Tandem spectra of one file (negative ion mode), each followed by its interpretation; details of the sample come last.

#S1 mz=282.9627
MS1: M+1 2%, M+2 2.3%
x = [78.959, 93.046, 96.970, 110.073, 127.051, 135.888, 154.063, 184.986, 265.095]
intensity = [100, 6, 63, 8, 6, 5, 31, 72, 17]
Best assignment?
Likely inorganic or metal-containing ion. This scan alone may not settle the call. (p = 0.78). It comes off at 9.8 min. CE 57.

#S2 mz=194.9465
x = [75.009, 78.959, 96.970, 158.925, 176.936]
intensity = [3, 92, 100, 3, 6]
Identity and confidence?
Likely inorganic or metal-containing ion. (p = 0.80). It comes off at 9.8 min. CE 57.

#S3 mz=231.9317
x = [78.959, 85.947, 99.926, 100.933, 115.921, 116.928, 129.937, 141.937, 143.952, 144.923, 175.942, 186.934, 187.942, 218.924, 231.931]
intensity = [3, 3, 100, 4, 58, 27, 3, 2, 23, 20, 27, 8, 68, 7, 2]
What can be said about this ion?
Likely inorganic or metal-containing ion. (p = 0.80). It comes off at 9.8 min. CE 57.

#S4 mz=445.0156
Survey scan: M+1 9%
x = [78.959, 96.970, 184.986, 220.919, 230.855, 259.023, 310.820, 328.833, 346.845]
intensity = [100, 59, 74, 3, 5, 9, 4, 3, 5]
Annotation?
Likely inorganic or metal-containing ion. (p = 0.80). It comes off at 9.8 min. CE 57.

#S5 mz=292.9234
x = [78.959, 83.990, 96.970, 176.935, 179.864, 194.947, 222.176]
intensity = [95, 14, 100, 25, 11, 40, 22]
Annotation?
Likely inorganic or metal-containing ion. (p = 0.80). It comes off at 9.8 min. CE 57.

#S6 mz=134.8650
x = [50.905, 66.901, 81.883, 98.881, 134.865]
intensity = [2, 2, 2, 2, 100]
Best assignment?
Likely inorganic or metal-containing ion. (p = 0.65). It comes off at 9.8 min. CE 57.

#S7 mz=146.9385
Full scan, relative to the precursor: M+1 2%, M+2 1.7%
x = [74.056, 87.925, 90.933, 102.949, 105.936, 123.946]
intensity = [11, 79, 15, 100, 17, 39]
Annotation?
Likely inorganic or metal-containing ion. (p = 0.80). It comes off at 9.8 min. CE 57.

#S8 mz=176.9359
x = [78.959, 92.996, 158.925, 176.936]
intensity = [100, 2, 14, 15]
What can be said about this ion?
Likely inorganic or metal-containing ion. (p = 0.80). It comes off at 9.8 min. CE 57.

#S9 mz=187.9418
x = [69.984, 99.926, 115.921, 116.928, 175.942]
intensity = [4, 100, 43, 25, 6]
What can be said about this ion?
Likely inorganic or metal-containing ion. (p = 0.80). It comes off at 9.8 min. CE 57.

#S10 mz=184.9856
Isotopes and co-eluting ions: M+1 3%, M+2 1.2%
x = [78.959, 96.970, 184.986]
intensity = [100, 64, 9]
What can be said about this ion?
[M-H]- of C3H7O7P; best candidate, uncertain: 3-phosphoglyceric acid, O=C(O)C(O)COP(=O)(O)O. (p = 0.59). It comes off at 9.9 min. CE 57.
Chance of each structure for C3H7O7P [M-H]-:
3-phosphoglyceric acid, O=C(O)C(O)COP(=O)(O)O, p=0.59
2-phosphoglyceric acid, O=C(O)C(CO)OP(=O)(O)O, p=0.22
phosphono 2,3-dihydroxypropanoate, O=C(OP(=O)(O)O)C(O)CO, p=0.03
something else, p=0.16
Fragment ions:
78.959 O3P-
96.970 H2O4P- (C3H4O3 lost)
184.986 precursor

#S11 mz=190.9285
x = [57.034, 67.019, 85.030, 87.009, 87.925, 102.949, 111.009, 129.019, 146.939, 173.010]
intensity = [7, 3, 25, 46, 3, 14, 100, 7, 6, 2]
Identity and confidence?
Likely inorganic or metal-containing ion. (p = 0.80) The spectrum may be mixed. It comes off at 9.9 min. CE 57.

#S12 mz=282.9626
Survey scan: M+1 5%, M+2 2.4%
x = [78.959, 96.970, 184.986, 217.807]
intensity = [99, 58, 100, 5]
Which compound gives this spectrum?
Likely inorganic or metal-containing ion. This scan alone may not settle the call. (p = 0.78). It comes off at 9.9 min. CE 57.

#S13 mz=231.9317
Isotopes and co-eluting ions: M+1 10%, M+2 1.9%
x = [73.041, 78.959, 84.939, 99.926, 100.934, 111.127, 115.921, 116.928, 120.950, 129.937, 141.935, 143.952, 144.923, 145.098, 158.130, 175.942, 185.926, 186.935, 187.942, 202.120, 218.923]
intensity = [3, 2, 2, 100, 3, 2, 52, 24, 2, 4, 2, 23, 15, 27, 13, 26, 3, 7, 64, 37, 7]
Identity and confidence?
Likely inorganic or metal-containing ion. (p = 0.80). It comes off at 9.9 min. CE 57.

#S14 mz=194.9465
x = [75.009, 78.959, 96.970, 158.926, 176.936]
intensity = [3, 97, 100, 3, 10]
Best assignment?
Likely inorganic or metal-containing ion. (p = 0.80). It comes off at 9.9 min. CE 57.

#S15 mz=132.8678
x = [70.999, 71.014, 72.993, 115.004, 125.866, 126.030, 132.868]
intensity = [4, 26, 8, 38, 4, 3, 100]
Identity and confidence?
Unknown. The spectrum may be mixed. It comes off at 9.9 min. CE 57.

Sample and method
Source: Homo sapiens
MS platform: Thermo Q Exactive HF hybrid Orbitrap
Treatment: mock infection (DMEM only)
Strain: A549
Material: A549 cells
Time: 4 days
Sample metadata: genotype: Human
Project: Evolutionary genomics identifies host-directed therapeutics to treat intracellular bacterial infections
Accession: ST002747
